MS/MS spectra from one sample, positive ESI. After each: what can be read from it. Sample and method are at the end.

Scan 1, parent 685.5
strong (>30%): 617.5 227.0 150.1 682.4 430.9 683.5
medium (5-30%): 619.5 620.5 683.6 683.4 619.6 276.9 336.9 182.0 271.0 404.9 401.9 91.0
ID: Likely inorganic or metal-containing ion. Estimated probability 0.65. RT = 775 s

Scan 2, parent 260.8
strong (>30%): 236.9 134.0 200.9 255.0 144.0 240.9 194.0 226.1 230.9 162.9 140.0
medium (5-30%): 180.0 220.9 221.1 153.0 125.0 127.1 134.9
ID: Likely inorganic or metal-containing ion. Estimated probability 0.65. RT = 215 s

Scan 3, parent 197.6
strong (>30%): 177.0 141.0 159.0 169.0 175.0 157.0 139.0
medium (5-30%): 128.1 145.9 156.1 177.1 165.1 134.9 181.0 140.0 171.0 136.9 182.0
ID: Likely inorganic or metal-containing ion. Estimated probability 0.65. RT = 360 s

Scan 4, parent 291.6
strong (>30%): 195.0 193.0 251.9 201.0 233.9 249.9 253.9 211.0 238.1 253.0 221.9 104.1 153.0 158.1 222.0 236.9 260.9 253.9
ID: Likely inorganic or metal-containing ion. Estimated probability 0.65. RT = 405 s

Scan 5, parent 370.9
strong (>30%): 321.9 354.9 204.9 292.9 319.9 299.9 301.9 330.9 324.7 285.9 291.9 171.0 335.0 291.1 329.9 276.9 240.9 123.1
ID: Likely inorganic or metal-containing ion. Estimated probability 0.65. RT = 298 s

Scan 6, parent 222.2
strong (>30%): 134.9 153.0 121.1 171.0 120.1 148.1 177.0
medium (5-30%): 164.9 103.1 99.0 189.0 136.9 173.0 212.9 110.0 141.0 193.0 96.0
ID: Ion formula probably C13H20NO2+. This ion alone may not settle the call. RT = 72 s

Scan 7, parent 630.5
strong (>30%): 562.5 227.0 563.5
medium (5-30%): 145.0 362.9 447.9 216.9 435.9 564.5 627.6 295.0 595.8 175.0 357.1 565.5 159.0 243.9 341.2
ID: Likely inorganic or metal-containing ion. Estimated probability 0.65. RT = 684 s

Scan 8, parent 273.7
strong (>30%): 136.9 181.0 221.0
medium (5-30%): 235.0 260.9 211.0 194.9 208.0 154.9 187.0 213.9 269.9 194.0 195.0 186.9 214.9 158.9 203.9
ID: Likely inorganic or metal-containing ion. Estimated probability 0.65. RT = 395 s

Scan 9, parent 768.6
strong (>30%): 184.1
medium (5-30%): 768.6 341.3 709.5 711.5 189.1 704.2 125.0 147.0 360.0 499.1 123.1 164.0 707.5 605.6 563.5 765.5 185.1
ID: Ion formula probably C44H83NO7P+. Estimated probability 0.58. RT = 435 s

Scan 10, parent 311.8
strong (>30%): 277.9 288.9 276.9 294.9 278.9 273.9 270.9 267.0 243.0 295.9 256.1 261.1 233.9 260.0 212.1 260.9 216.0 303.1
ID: Likely inorganic or metal-containing ion. Estimated probability 0.65. RT = 82 s

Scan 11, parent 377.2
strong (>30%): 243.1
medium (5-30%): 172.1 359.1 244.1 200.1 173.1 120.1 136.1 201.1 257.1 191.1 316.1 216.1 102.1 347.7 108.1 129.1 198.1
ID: Tentatively Riboflavin, Cc1cc2nc3c(=O)[nH]c(=O)nc-3n(CC(O)C(O)C(O)CO)c2cc1C (C17H20N4O6, [M+H]+). Likely class: Pteridines and derivatives. Estimated probability 0.58. RT = 183 s.
Chance of each structure for C17H20N4O6 [M+H]+: Riboflavin, Cc1cc2nc3c(=O)[nH]c(=O)nc-3n(CC(O)C(O)C(O)CO)c2cc1C 58%; Cc1ccc2c(nc3c(=O)[nH]c(=O)nc-3n2CC(O)C(O)C(O)CO)c1C 4%; not listed 38%

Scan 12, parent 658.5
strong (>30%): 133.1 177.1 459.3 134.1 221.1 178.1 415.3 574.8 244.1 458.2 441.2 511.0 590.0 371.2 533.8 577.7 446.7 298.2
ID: Ion formula probably C33H72NO11+. The call may need more than this one scan. RT = 426 s

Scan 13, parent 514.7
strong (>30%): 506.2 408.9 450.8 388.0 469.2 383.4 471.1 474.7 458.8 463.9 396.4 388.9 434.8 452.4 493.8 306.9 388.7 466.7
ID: Likely inorganic or metal-containing ion. Estimated probability 0.65. RT = 118 s

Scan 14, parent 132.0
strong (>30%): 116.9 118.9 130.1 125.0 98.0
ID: Likely inorganic or metal-containing ion. Estimated probability 0.65. RT = 128 s

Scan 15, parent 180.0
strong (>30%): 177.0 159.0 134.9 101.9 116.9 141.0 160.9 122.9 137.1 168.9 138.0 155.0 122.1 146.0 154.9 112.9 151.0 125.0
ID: Likely inorganic or metal-containing ion. Estimated probability 0.65. RT = 810 s

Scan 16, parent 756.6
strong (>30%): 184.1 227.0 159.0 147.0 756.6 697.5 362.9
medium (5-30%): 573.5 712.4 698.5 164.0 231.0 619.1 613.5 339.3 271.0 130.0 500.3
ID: Probably PC 34:3, C42H79NO8P, as [M]+. RT = 697 s

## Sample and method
Source: Homo sapiens
Mass spectrometer: maXis
Run details: clinical group: cystic fibrosis; method: Bruker maXis qTOF, positive mode, LC-MS/MS; material: sputum; extract: ethyl acetate then methanol
Title: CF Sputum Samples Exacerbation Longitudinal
Tags: cystic fibrosis, sputum
